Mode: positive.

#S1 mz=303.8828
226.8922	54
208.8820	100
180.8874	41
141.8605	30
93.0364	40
Reads as inorganic or metal-containing ion. Estimated probability 0.80. The spectrum may be mixed. Elutes at 13.1 min. CE 35.

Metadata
Species: Homo sapiens
MS platform: Obitrap ID-X Tribrid
Clinical group: deceased body donor
Time: 2-10 days (fresh, pre-placement)
Decomposition stage: Fresh
Material: tibial bone
Method: HILIC, positive ESI, metabolomics
Data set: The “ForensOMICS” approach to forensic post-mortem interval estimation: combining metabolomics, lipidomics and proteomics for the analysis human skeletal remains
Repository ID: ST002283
